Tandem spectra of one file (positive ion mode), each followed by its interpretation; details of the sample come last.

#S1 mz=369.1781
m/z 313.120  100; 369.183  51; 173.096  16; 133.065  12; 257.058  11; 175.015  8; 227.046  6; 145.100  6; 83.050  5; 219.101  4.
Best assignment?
Tentative composition C21H25N2O4+. Retention 0.9 min.
Annotated peaks: m/z 133.065 C9H9O+; m/z 173.096 C12H13O+ loss of C9H12N2O3; m/z 219.101 C13H15O3+ loss of C8H10N2O; m/z 227.046 C12H7N2O3+ loss of C9H18O; m/z 313.120 C17H17N2O4+ loss of C4H8; m/z 369.183 C21H25N2O4+ precursor

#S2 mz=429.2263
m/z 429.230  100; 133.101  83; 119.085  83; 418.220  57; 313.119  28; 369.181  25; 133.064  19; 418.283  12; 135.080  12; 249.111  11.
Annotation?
Tentative composition C25H33O6+. Retention 0.8 min.
Annotated peaks: m/z 119.085 C9H11+; m/z 133.064 C9H9O+; m/z 133.101 C10H13+; m/z 135.080 C9H11O+; m/z 249.111 C14H17O4+ loss of C11H16O2; m/z 429.230 C25H33O6+ precursor

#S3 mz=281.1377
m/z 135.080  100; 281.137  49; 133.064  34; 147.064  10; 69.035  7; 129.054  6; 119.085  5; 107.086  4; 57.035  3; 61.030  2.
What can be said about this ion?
Likely formula C15H20O5 ([M+H]+, ion C15H21O5+). Retention 0.7 min.
Annotated peaks: m/z 119.085 C9H11+ loss of C6H10O5; m/z 129.054 C6H9O3+ loss of C9H12O2; m/z 133.064 C9H9O+ loss of C6H12O4; m/z 135.080 C9H11O+ loss of C6H10O4; m/z 147.064 C6H11O4+ loss of C9H10O; m/z 281.137 C15H21O5+ precursor

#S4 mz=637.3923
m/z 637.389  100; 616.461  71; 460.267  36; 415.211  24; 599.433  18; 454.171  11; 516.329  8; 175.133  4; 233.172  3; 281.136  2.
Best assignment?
Tentative composition C30H62KO11+. This ion alone may not settle the call. Retention 0.6 min.

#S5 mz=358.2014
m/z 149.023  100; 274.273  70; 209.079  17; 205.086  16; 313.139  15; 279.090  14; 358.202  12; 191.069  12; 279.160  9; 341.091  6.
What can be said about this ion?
Tentative composition C21H28NO4+. A better scan would help confirm this. Retention 1.1 min.

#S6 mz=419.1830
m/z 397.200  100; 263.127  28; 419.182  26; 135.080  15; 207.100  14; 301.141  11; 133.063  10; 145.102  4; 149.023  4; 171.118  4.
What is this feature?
Tentative composition C24H28NaO5+. Retention 1.2 min.

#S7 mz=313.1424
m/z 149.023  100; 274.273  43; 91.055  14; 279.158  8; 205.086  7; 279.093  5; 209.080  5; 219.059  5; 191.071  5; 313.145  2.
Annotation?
Tentatively Benzyl butyl phthalate, CCCCOC(=O)c1ccccc1C(=O)OCc1ccccc1 or a related isomer (C19H20O4, [M+H]+). Class: Benzene and substituted derivatives. A better scan would help confirm this. Retention 1.1 min.
Chance of each structure for C19H20O4 [M+H]+: Benzyl butyl phthalate, CCCCOC(=O)c1ccccc1C(=O)OCc1ccccc1: 35%; other: 65%
Annotated peaks: m/z 91.055 C7H7+; m/z 149.023 C8H5O3+ loss of C11H16O; m/z 191.071 C11H11O3+ loss of C8H10O; m/z 205.086 C12H13O3+ loss of C7H8O; m/z 209.080 C11H13O4+ loss of C8H8; m/z 313.145 C19H21O4+ precursor

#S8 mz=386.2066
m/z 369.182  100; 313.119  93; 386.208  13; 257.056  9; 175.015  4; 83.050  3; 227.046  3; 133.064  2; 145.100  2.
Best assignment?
Tentative composition C19H33NO5P+. Retention 0.9 min.
Annotated peaks: m/z 257.056 C11H14O5P+ loss of C8H19N; m/z 313.119 C15H22O5P+ loss of C4H11N; m/z 369.182 C19H30O5P+ loss of NH3; m/z 386.208 C19H33NO5P+ precursor

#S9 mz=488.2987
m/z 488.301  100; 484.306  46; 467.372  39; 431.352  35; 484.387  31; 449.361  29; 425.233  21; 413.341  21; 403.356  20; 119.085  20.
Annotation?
Fragments with one fitting formula: 119.085 C9H11+. Retention 1.0 min.

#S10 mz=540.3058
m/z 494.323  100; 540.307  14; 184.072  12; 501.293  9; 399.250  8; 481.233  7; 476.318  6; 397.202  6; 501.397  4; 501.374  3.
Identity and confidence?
Composition C26H48NNaO7P+; not identified further. This ion alone may not settle the call. Retention 1.2 min.

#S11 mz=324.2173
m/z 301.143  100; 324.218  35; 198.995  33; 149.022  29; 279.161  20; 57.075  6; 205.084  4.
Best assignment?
Tentative composition C18H30NO4+. Some main peaks are unassigned, so the spectrum may be mixed. Retention 1.2 min.

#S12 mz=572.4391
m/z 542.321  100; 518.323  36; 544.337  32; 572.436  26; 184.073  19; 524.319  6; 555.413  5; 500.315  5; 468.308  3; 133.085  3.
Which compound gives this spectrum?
Tentative composition C28H62NO10+. A better scan would help confirm this. Some main peaks are unassigned, so the spectrum may be mixed. Retention 1.1 min.

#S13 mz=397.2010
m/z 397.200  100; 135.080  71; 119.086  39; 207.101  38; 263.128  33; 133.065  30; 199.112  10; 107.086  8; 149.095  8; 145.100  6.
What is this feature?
Tentative composition C24H29O5+. Retention 1.2 min.
Chance of each structure for C24H30O6 [M+H-H2O]+: Dimethyldibenzylidene sorbitol, Cc1ccc(C2OC3COC(c4ccc(C)c(C)c4)OC3C(C(O)CO)O2)cc1C: 10%; Cc1cc(C)cc(C2OC3COC(c4cc(C)cc(C)c4)OC3C(C(O)CO)O2)c1: 3%; other: 87%
Annotated peaks: m/z 107.086 C8H11+; m/z 119.086 C9H11+; m/z 133.065 C9H9O+; m/z 135.080 C9H11O+; m/z 145.100 C11H13+; m/z 149.095 C10H13O+; m/z 199.112 C14H15O+ loss of C10H14O4; m/z 207.101 C12H15O3+ loss of C12H14O2; m/z 263.128 C15H19O4+ loss of C9H10O; m/z 397.200 C24H29O5+ precursor

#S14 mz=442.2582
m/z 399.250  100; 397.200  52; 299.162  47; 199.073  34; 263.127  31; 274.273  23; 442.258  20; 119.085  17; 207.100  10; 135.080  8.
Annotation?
Neutral losses: C2H7N to 397.200. Fragments with one fitting formula: 119.085 C9H11+. Retention 1.1 min.

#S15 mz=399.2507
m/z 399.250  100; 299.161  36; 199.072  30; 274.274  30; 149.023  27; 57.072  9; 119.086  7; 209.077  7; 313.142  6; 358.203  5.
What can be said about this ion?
[M+H]+ of C18H39O7P; best candidate, uncertain: Tri(butoxyethyl)phosphate, CCCCOCCOP(=O)(OCCOCCCC)OCCOCCCC. Retention 1.1 min.

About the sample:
Species: Homo sapiens
Sample: material: plasma
Project: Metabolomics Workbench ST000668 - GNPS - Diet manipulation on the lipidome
